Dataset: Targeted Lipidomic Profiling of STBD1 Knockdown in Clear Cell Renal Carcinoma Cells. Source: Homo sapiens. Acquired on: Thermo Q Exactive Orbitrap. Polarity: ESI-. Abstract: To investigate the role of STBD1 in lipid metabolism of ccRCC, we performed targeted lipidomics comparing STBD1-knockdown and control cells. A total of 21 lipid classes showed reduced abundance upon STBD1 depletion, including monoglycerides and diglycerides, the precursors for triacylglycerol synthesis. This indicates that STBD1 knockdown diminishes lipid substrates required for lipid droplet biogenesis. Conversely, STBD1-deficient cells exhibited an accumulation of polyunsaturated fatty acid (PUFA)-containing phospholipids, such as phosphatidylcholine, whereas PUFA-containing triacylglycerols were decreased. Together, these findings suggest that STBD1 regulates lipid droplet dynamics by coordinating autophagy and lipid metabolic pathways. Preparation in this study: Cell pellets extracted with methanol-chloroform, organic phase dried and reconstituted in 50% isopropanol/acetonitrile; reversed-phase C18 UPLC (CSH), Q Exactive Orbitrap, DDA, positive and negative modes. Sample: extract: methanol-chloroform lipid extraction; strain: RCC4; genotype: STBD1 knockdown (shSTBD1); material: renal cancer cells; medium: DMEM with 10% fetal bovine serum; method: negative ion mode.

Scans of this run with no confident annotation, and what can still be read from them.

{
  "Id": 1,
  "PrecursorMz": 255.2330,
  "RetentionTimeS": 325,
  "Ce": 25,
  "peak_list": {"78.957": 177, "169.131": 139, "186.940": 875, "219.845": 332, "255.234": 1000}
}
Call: Best ion formula, uncertain: C16H31O2-. The spectrum may be mixed.

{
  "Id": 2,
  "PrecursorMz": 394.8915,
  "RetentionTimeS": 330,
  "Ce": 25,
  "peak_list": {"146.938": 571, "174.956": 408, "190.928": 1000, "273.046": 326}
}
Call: Likely inorganic or metal-containing ion. Estimated probability 0.65.

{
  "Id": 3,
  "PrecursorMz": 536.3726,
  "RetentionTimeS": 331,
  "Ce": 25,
  "peak_list": {"124.941": 120, "156.181": 105, "210.835": 124, "339.327": [1000, "C22H43O2-"], "536.372": [259, "precursor"]}
}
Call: Probably LPE 22:0, C27H56NO7P, as [M-H]-. Estimated probability 0.74.

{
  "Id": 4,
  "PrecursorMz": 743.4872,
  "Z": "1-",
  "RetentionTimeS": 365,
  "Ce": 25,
  "peak_list": {"95.969": 260, "106.939": 287, "253.217": [519, "C16H29O2-"], "255.234": [1000, "C16H31O2-"], "277.217": [867, "C18H29O2-"], "279.235": 289, "616.669": 320}
}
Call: C40H72O10P-; most likely C40H73O10P as [M-H]-. No structure assigned. Class: Glycerophospholipids. A better scan would help confirm this. Estimated probability 0.87.

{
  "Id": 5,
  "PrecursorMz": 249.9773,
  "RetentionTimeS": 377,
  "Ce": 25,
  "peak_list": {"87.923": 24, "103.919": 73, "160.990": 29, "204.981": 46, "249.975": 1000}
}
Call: Likely inorganic or metal-containing ion. A better scan would help confirm this. Estimated probability 0.78.

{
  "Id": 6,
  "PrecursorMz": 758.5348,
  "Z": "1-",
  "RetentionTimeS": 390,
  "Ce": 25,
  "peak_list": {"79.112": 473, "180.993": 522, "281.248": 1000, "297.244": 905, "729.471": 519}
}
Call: Best ion formula, uncertain: C41H77NO9P-.

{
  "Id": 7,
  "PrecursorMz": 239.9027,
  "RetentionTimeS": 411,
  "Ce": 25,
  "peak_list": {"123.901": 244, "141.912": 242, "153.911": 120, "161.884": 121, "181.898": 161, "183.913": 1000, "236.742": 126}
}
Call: Likely inorganic or metal-containing ion. Estimated probability 0.80.

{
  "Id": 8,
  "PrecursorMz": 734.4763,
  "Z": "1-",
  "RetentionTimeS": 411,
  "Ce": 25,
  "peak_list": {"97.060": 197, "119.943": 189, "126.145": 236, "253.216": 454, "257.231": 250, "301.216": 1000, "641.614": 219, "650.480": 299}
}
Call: Best ion formula, uncertain: C41H69NO8P-. A better scan would help confirm this.

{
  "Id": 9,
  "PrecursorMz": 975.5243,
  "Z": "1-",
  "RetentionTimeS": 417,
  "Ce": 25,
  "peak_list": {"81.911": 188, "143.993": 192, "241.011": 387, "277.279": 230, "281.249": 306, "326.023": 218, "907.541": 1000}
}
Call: Best ion formula, uncertain: C50H81NaO15P-. Another ion of the same compound would help confirm this.

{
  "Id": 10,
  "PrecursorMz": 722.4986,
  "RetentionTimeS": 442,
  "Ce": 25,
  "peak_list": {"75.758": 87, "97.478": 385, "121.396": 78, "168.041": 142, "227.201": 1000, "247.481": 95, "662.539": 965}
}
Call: A weak lead: PC 28:0, C36H72NO8P, [M+HCOO]-. Some main peaks are unassigned, so the spectrum may be mixed. The spectrum may be mixed.

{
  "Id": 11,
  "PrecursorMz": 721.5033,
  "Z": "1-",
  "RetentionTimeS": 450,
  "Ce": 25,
  "peak_list": {"128.953": 27, "160.948": 24, "168.044": 25, "227.202": [79, "C14H27O2-"], "253.747": 25, "255.233": [1000, "C16H31O2-"], "264.289": 27, "310.999": 25, "479.551": 24, "661.530": 148, "721.508": [213, "precursor"]}
}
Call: Best ion formula, uncertain: C38H74O10P-.

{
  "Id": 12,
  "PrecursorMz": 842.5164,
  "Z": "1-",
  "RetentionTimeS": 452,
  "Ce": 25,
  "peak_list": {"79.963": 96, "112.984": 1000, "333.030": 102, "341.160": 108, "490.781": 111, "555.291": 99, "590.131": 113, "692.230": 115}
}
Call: Best ion formula, uncertain: C42H78NNaO12P-. Another ion of the same compound would help confirm this.

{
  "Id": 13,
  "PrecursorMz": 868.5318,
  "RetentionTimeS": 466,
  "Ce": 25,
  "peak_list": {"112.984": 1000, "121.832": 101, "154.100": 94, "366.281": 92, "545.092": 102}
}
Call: Best ion formula, uncertain: C44H80NNaO12P-. Another ion of the same compound would help confirm this.

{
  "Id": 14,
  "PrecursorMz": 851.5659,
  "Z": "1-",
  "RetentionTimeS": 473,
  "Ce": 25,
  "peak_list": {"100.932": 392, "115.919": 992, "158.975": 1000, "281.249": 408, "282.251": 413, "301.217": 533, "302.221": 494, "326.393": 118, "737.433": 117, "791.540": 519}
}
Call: Best ion formula, uncertain: C47H81NO10P-. What was isolated is the M+1 isotope of that ion.

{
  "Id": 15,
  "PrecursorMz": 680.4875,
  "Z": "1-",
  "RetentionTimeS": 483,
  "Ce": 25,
  "peak_list": {"83.978": 104, "186.911": 141, "206.883": 125, "224.068": [174, "C11H12O5-•"], "225.954": 107, "395.389": [1000, "C26H51O2-"], "620.467": [745, "C33H67NO7P- (loss of C2H4O2)"]}
}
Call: A weak lead: LPC 26:0, C34H70NO7P, [M+HCOO]-. Estimated probability 0.59.
